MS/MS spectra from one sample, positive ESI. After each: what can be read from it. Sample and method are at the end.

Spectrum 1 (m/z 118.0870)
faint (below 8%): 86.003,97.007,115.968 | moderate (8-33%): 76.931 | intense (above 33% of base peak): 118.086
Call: Best ion formula, uncertain: C5H12NO2+. It comes off at 5.8 min.

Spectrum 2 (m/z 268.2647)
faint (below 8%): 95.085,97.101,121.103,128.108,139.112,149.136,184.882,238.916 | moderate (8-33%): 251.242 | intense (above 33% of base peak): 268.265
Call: Best ion formula, uncertain: C17H34NO+. A better scan would help confirm this. It comes off at 5.8 min.

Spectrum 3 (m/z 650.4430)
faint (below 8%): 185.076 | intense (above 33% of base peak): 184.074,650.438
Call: A weak lead: PC 25:1;O, C33H64NO9P, [M+H]+. A better scan would help confirm this. It comes off at 5.8 min.
Annotated peaks: 650.438 precursor; 184.074 C5H15NO4P+

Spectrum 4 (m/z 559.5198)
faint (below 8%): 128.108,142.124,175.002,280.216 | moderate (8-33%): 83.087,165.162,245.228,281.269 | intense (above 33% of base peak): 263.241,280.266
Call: A weak lead: FA 18:2 amide, C18H33NO, [2M+H]+. Another ion of the same compound would help confirm this. It comes off at 5.7 min.
Annotated peaks: 280.266 C18H34NO+; 245.228 C18H29+; 142.124 C8H16NO+; 128.108 C7H14NO+

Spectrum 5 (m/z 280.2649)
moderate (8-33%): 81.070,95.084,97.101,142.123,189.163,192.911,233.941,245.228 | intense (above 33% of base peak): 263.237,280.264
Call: A weak lead: FA 18:2 amide, C18H33NO, [M+H]+. It comes off at 5.6 min.
Annotated peaks: 280.264 precursor; 263.237 C18H31O+ (NH3 lost); 245.228 C18H29+ (H2O + NH3 lost); 142.123 C8H16NO+; 97.101 C7H13+; 81.070 C6H9+

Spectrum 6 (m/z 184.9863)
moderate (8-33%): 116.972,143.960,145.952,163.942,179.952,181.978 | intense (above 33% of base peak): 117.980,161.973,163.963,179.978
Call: Reads as inorganic or metal-containing ion. It comes off at 5.5 min.

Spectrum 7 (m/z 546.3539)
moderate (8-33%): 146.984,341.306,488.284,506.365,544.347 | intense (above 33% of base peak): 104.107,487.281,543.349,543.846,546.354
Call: Likely the lipid LPC 18:0 (C26H54NO7P, [M+Na]+). It comes off at 5.1 min.
Annotated peaks: 546.354 precursor; 506.365 C26H53NO6P+ (HNaO lost); 487.281 C23H45NaO7P+ (C3H9N lost); 341.306 C21H41O3+; 146.984 C4H4O4P+; 104.107 C5H14NO+

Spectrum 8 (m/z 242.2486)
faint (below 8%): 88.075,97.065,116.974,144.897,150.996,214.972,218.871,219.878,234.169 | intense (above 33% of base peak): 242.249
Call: The ion is C15H32NO+. A better scan would help confirm this. It comes off at 5.3 min.

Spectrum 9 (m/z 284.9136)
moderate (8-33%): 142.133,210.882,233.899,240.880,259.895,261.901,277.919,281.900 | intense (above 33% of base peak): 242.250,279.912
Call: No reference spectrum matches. No confident formula. It comes off at 5.3 min.

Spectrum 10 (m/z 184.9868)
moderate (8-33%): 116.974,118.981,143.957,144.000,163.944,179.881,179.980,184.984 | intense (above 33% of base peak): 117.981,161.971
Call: Reads as inorganic or metal-containing ion. It comes off at 5.8 min.

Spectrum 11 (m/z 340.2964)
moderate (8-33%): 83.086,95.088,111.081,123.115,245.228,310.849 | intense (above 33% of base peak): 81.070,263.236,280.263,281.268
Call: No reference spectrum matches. No confident formula. It comes off at 5.6 min.

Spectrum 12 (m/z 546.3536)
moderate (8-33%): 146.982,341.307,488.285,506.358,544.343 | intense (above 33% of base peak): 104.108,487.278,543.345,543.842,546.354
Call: Likely the lipid LPC 18:0 (C26H54NO7P, [M+Na]+). It comes off at 5.1 min.
Annotated peaks: 546.354 precursor; 487.278 C23H45NaO7P+ (C3H9N lost); 341.307 C21H41O3+; 146.982 C2H5NaO4P+; 104.108 C5H14NO+

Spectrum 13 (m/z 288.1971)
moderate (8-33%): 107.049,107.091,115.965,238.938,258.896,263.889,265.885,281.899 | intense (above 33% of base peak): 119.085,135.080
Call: Best ion formula, uncertain: C18H26NO2+. It comes off at 5.9 min.
Annotated peaks: 135.080 C9H11O+; 119.085 C9H11+; 107.049 C7H7O+

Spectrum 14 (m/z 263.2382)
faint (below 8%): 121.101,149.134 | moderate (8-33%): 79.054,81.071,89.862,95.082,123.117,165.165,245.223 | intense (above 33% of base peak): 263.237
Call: The ion is C18H31O+. It comes off at 5.6 min.

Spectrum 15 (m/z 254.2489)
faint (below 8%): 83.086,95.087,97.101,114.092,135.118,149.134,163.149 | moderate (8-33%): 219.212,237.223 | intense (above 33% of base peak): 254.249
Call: Ion C16H32NO+, likely [M+H]+ of C16H31NO; structure open. Class: Fatty Acyls. It comes off at 5.2 min.
Annotated peaks: 254.249 precursor; 237.223 C16H29O+ (NH3 lost); 219.212 C16H27+ (H2O + NH3 lost); 135.118 C10H15+; 114.092 C6H12NO+; 97.101 C7H13+; 95.087 C7H11+; 83.086 C6H11+

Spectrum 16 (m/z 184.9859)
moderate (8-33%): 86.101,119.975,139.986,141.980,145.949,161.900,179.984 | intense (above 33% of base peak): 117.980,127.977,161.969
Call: Reads as inorganic or metal-containing ion. A better scan would help confirm this. It comes off at 5.5 min.

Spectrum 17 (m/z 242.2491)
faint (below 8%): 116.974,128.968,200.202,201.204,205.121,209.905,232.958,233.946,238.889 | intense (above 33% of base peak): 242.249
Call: Ion C15H32NO+, likely [M+H]+ of C15H31NO; structure open. It comes off at 5.3 min.

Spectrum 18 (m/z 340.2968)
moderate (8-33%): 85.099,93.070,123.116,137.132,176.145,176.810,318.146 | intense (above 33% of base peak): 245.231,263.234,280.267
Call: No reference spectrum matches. No confident formula. It comes off at 5.7 min.

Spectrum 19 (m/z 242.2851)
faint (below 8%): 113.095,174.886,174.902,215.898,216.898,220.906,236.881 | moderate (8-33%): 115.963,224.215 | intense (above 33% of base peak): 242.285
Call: Best ion formula, uncertain: C16H36N+. It comes off at 5.0 min.

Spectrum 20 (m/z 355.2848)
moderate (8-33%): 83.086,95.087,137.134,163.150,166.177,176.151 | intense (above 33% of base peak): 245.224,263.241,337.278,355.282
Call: The ion is C21H39O4+. Some main peaks are unassigned, so the spectrum may be mixed. It comes off at 5.9 min.

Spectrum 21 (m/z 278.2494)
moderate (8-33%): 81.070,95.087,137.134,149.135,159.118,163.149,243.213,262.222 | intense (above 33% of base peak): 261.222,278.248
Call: A weak lead: FA 18:3 amide, C18H31NO, [M+H]+. It comes off at 4.9 min.
Annotated peaks: 278.248 precursor; 261.222 C18H29O+ (NH3 lost); 243.213 C18H27+ (H2O + NH3 lost); 163.149 C12H19+; 95.087 C7H11+; 81.070 C6H9+

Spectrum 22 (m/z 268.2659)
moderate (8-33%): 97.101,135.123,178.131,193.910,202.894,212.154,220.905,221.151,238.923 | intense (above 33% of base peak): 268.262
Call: Best ion formula, uncertain: C17H34NO+. A better scan would help confirm this. Some main peaks are unassigned, so the spectrum may be mixed. It comes off at 5.8 min.

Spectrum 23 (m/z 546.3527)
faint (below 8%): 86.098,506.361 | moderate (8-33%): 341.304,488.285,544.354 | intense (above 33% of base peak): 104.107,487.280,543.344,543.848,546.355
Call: Likely the lipid LPC 18:0 (C26H54NO7P, [M+Na]+). It comes off at 5.1 min.
Annotated peaks: 546.355 precursor; 487.280 C23H45NaO7P+ (C3H9N lost); 341.304 C21H41O3+; 104.107 C5H14NO+; 86.098 C5H12N+

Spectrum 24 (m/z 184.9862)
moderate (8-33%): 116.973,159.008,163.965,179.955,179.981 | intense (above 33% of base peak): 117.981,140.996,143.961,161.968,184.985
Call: Reads as inorganic or metal-containing ion. It comes off at 5.5 min.

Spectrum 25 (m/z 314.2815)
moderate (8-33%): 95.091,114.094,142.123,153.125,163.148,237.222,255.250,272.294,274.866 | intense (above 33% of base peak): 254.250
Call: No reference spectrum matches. No confident formula. It comes off at 5.2 min.

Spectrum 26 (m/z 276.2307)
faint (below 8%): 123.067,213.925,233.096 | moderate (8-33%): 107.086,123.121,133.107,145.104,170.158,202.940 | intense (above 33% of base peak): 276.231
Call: The ion is C16H31NNaO+. Another ion of the same compound would help confirm this. It comes off at 5.2 min.

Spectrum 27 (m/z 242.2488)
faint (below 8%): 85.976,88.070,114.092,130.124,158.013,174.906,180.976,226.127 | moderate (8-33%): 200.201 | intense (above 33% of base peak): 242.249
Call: Best ion formula, uncertain: C15H32NO+. It comes off at 5.3 min.
Candidates for C15H31NO [M+H]+, with the chance of each: N-propyldodecanamide, CCCCCCCCCCCC(=O)NCCC 0.11; N-tridecylacetamide, CCCCCCCCCCCCCNC(C)=O 0.08; 10-methyl-N-propan-2-ylundecanamide, CC(C)CCCCCCCCC(=O)NC(C)C 0.07; N-(propan-2-yl)dodecanamide, CCCCCCCCCCCC(=O)NC(C)C 0.06; other 0.68
Annotated peaks: 242.249 precursor; 200.201 C12H26NO+ (C3H6 lost); 130.124 C7H16NO+; 114.092 C6H12NO+

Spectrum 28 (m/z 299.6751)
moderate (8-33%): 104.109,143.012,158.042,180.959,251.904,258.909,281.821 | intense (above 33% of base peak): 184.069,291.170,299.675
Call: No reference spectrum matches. No confident formula. It comes off at 5.1 min.

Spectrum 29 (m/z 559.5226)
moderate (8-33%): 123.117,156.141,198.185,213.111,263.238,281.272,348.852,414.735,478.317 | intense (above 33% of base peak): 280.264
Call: The ion is C36H67N2O2+. A better scan would help confirm this. Some main peaks are unassigned, so the spectrum may be mixed. It comes off at 5.7 min.

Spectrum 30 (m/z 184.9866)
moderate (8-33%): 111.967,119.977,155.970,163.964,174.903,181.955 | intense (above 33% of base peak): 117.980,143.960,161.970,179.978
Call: Reads as inorganic or metal-containing ion. It comes off at 5.5 min.

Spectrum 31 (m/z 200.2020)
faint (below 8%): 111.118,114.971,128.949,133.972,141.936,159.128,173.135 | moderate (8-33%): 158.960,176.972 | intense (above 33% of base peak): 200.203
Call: Best ion formula, uncertain: C12H26NO+. A better scan would help confirm this. It comes off at 5.2 min.

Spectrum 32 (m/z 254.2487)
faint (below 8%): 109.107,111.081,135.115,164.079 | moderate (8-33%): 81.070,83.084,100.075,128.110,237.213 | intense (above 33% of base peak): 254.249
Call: Ion C16H32NO+, likely [M+H]+ of C16H31NO; structure open. It comes off at 5.1 min.

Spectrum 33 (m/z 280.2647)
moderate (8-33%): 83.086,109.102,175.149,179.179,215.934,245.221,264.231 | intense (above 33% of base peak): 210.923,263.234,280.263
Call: Best ion formula, uncertain: C18H34NO+. Some main peaks are unassigned, so the spectrum may be mixed. It comes off at 5.5 min.

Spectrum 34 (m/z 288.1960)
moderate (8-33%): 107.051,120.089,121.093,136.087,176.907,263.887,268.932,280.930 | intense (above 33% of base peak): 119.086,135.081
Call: Best ion formula, uncertain: C18H26NO2+. It comes off at 5.9 min.
Annotated peaks: 135.081 C9H11O+; 119.086 C9H11+

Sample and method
Organism: Mus musculus
Instrument: Bruker impact HD (Q-TOF)
Preparation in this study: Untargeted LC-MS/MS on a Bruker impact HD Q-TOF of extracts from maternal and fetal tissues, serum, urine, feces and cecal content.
Sample: material: serum; time: embryonic day 17.5
Title: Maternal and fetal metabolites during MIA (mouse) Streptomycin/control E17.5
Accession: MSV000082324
